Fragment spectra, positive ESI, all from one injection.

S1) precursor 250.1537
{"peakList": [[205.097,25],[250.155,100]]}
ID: Ion formula probably C13H20N3O2+. tR 2.1 min.
Annotated peaks: 205.097 C11H13N2O2+ (loss of C2H7N) | 250.155 C13H20N3O2+ precursor

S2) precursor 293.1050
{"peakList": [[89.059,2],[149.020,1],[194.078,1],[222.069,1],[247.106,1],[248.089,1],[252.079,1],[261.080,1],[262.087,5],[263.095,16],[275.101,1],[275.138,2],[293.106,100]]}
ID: Ranked ion formulas (unconfirmed): C13H17N4O2S+ (62% of fragment height). Top candidate: [M+H]+ of C13H16N4O2S. Under C13H17N4O2S+: main product ions: 263.095 C12H15N4OS+, 261.080 C12H13N4OS+, 252.079 C11H14N3O2S+, 222.069 C10H12N3OS+. Neutral losses: CH2O to 263.095. tR 2.2 min.

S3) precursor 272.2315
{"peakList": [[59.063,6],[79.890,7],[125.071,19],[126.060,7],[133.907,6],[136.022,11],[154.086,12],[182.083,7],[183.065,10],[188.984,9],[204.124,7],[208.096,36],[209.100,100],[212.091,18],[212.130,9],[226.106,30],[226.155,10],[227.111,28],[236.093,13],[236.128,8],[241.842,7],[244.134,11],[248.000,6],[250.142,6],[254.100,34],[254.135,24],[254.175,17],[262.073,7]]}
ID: Unassigned. tR 2.2 min.

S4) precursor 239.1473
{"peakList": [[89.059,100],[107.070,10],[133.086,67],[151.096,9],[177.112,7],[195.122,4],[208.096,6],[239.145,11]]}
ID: [M+H]+ of C10H22O6, probably pentaethylene glycol, OCCOCCOCCOCCOCCO. Class: Organooxygen compounds. tR 2.3 min.
Annotated peaks: 89.059 C4H9O2+ | 107.070 C4H11O3+ | 133.086 C6H13O3+ | 151.096 C6H15O4+ (loss of C4H8O2) | 177.112 C8H17O4+ (loss of C2H6O2) | 195.122 C8H19O5+ (loss of C2H4O)
Candidates for C10H22O6 [M+H]+, with the chance of each: pentaethylene glycol, OCCOCCOCCOCCOCCO, p=0.84 | none of these, p=0.16

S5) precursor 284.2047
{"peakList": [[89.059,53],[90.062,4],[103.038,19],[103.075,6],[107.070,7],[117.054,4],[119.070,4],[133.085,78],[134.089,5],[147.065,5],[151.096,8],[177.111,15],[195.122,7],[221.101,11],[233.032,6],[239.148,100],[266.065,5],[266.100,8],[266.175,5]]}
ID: Tentatively 3,6,9,12,15-Pentaoxaheptadecan-1-ol, CCOCCOCCOCCOCCOCCO (C12H26O6, [M+NH4]+). tR 2.5 min.
Annotated peaks: 89.059 C4H9O2+ | 103.038 C4H7O3+ | 103.075 C5H11O2+ | 107.070 C4H11O3+ | 117.054 C5H9O3+ | 119.070 C5H11O3+ | 133.085 C6H13O3+ | 147.065 C6H11O4+ | 151.096 C6H15O4+ | 195.122 C8H19O5+ (loss of C4H11NO) | 239.148 C10H23O6+ (loss of C2H7N)
Candidates for C12H26O6 [M+NH4]+, with the chance of each: 3,6,9,12,15-Pentaoxaheptadecan-1-ol, CCOCCOCCOCCOCCOCCO, p=0.52 | none of these, p=0.48

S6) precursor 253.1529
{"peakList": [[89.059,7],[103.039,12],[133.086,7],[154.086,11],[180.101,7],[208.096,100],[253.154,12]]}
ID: C13H21N2O3+; most likely C13H20N2O3 as [M+H]+. No structure assigned. tR 2.5 min.
Annotated peaks: 103.039 C4H7O3+ | 154.086 C8H12NO2+ (loss of C5H9NO) | 180.101 C10H14NO2+ (loss of C3H7NO) | 208.096 C11H14NO3+ (loss of C2H7N) | 253.154 C13H21N2O3+ precursor
Candidates for C13H20N2O3 [M+H]+, with the chance of each: COc1ccc(OC(=O)N(C)C)c(CN(C)C)c1, p=0.06 | COc1ccc(CN(C)C)c(OC(=O)N(C)C)c1, p=0.04 | none of these, p=0.90

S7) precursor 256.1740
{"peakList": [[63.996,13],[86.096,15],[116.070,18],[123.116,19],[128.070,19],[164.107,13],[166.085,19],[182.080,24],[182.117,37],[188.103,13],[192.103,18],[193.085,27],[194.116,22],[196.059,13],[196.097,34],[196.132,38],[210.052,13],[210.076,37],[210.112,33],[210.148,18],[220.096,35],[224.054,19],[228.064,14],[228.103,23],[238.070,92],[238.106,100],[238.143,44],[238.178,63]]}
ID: Ion formula probably C10H26NO6+. Another ion of the same compound would help confirm this. tR 2.6 min.

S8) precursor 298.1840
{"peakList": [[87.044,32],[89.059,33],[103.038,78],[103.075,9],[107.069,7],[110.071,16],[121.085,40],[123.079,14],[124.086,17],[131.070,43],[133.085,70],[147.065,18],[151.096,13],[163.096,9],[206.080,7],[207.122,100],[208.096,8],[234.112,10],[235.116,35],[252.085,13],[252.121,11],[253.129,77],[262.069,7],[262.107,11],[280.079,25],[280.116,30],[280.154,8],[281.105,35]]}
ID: C12H28NO7+; most likely C12H24O7 as [M+NH4]+. No structure assigned. tR 2.6 min.
Annotated peaks: 87.044 C4H7O2+ | 89.059 C4H9O2+ | 103.038 C4H7O3+ | 103.075 C5H11O2+ | 107.069 C4H11O3+ | 121.085 C5H13O3+ | 131.070 C6H11O3+ | 133.085 C6H13O3+ | 147.065 C6H11O4+ | 151.096 C6H15O4+ | 163.096 C7H15O4+ | 207.122 C9H19O5+ (loss of C3H9NO2) | 235.116 C10H19O6+ (loss of C2H9NO)
Candidates for C12H24O7 [M+NH4]+, with the chance of each: CCOC(=O)COCCOCCOCCOCCO, p=0.26 | none of these, p=0.74

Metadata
Source given for the study: environmental samples
MS platform: LTQ Orbitrap Elite
Extract: solid phase extraction, PPL 200 mg
Material: bulk seawater dissolved organic matter
Dataset: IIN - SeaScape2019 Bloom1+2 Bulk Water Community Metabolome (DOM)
Tags: Exometabolome, DOM, non-targeted Metabolomics, Ocean Community Metabolome
MassIVE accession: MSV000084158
